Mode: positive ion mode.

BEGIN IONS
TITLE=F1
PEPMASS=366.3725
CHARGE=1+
57.070 4
83.086 5 C6H11+
88.076 9 C4H10NO+
102.092 5 C5H12NO+
199.966 3
284.295 100 C18H38NO+ (C6H10 lost)
285.299 19
286.302 2
366.374 90 C24H48NO+ (precursor)
END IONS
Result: [M+H]+ of C24H47NO; probably N-cyclohexyloctadecanamide, CCCCCCCCCCCCCCCCCC(=O)NC1CCCCC1 or a near isomer. Class: Fatty Acyls. Estimated probability 0.78. Observed at 461 s.
Candidates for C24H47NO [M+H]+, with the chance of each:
  N-cyclohexyloctadecanamide, CCCCCCCCCCCCCCCCCC(=O)NC1CCCCC1 (0.78)
  not listed (0.22)

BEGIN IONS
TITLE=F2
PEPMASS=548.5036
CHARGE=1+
69.070 7 C5H9+
71.062 6
75.034 4
81.070 10 C6H9+
95.086 7 C7H11+
109.101 6 C8H13+
129.074 5
137.070 5
238.253 8 C16H32N+
250.253 100 C17H32N+
251.256 17
267.085 6
268.263 8 C17H34NO+
410.120 6
433.193 6
END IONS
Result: Tentatively the lipid Cer 35:3;O2 (C35H65NO3, [M+H]+). Estimated probability 0.52. Observed at 487 s.

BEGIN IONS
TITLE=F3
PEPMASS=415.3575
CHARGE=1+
57.070 5 C4H9+
69.070 2
71.086 3
83.086 2
95.086 2
135.081 2
149.096 2
150.068 10 C9H10O2+•
151.076 100 C9H11O2+
152.078 7
152.084 2
165.091 4
177.091 22 C11H13O2+
178.095 2
191.107 25 C12H15O2+
192.110 2
205.123 10 C13H17O2+
END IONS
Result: Ion formula probably C28H47O2+. Estimated probability 0.58. Observed at 495 s.
Candidates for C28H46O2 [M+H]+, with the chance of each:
  dehydro-gamma-tocopherol, Cc1c(O)cc2c(c1C)OC(C)(CCCC(C)CCCC(C)CCCC(C)C)C=C2 (0.08)
  CC(=CCCC(C)CCCC1(C)CCc2c(C)c(O)cc(C)c2O1)CCCC(C)C (0.06)
  not listed (0.86)

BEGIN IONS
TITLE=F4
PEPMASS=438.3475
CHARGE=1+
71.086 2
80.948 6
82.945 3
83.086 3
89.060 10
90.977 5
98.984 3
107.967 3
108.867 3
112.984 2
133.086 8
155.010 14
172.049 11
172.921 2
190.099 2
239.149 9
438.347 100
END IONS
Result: By mass alone: 89.060 C4H9O2+, 83.086 C6H11+, 71.086 C5H11+. No confident formula. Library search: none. Observed at 494 s.

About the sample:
Organism or sample type: Mus musculus
MS platform: Q Exactive
Study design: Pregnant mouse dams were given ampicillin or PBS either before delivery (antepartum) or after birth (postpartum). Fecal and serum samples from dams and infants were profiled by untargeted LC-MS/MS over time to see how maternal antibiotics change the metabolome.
Material: feces
Method: C18 positive mode DDA Q Exactive
Study: Maternal Infant Mouse Antibiotics
Keywords: antibiotics, milk
Repository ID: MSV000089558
